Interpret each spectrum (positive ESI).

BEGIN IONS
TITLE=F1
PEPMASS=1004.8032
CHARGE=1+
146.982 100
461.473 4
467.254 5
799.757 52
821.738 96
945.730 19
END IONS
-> Ion C58H112NNaO8P+, likely [M+Na]+ of C58H112NO8P; structure open. Class: Glycerophospholipids. Retention time: 27.2 min.
Peak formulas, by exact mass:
m/z 945.730 C55H103NaO8P+ (loss of C3H9N)
m/z 467.254 C23H41NaO6P+
m/z 461.473 C32H61O+
m/z 146.982 C2H5NaO4P+

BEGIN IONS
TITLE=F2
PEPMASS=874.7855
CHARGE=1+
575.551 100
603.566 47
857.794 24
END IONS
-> Ion formula probably C55H104NO6+. A better scan would help confirm this. Retention time: 27.8 min.

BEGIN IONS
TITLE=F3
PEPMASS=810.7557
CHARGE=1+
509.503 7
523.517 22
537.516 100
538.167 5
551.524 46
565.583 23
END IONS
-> Ion formula probably C50H100NO6+. Retention time: 28.2 min.

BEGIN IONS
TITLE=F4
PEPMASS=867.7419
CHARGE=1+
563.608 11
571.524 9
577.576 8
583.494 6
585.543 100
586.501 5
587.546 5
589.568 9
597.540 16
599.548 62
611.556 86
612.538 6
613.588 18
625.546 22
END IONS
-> Composition C54H100NaO6+; not identified further. A better scan would help confirm this. Retention time: 28.2 min.

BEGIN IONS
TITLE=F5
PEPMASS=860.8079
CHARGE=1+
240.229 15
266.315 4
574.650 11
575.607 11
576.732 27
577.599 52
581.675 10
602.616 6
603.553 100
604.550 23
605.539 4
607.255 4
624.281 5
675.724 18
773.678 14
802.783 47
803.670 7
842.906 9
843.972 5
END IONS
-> Ion formula probably C55H106NO5+. Retention time: 29.3 min.

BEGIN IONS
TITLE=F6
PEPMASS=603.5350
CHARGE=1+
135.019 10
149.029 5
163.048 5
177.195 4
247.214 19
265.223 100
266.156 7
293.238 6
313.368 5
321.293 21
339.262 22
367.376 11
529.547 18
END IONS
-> Composition C39H71O4+; not identified further. A better scan would help confirm this. Much of the strong signal is not assigned to this ion. Retention time: 29.3 min.

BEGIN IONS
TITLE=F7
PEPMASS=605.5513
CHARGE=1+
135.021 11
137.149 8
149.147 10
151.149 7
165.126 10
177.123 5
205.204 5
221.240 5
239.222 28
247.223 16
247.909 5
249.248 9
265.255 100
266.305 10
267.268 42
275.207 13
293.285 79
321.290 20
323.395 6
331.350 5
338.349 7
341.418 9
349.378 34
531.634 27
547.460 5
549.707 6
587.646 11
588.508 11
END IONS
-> Ion formula probably C39H73O4+. Retention time: 30.1 min.

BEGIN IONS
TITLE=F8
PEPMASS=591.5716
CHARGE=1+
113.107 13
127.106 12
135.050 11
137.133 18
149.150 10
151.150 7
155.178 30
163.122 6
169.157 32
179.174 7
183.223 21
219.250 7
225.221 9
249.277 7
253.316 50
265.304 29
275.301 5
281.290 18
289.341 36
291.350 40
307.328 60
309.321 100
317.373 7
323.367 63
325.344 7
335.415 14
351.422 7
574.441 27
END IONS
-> Ion formula probably C39H75O3+. Much of the strong signal is not assigned to this ion. Retention time: 30.3 min.

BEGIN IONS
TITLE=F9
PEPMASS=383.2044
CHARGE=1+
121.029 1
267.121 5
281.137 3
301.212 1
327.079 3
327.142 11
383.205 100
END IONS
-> Likely Tributyl citrate, CCCCOC(=O)CC(O)(CC(=O)OCCCC)C(=O)OCCCC (C18H32O7, [M+Na]+). Class: Carboxylic acids and derivatives. Retention time: 34.0 min.
Candidates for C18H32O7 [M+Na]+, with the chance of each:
Tributyl citrate, CCCCOC(=O)CC(O)(CC(=O)OCCCC)C(=O)OCCCC, p=0.86
tris(2-methylpropyl) 2-hydroxypropane-1,2,3-tricarboxylate, CC(C)COC(=O)CC(O)(CC(=O)OCC(C)C)C(=O)OCC(C)C, p=0.06
something else, p=0.08
Peak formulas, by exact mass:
m/z 383.205 C18H32NaO7+ precursor
m/z 327.142 C14H24NaO7+ (loss of C4H8)
m/z 281.137 C13H22NaO5+ (loss of C5H10O2)
m/z 267.121 C12H20NaO5+ (loss of C6H12O2)
m/z 121.029 C7H5O2+

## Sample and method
Organism or sample type: Homo sapiens
Mass spectrometer: LTQ Orbitrap Velos
Strain: HEK293T cell line
Method: positive ion mode lipidomics, LC-MS/MS
Material: cultured cells (lipid extract)
Genotype: empty vector control
Title: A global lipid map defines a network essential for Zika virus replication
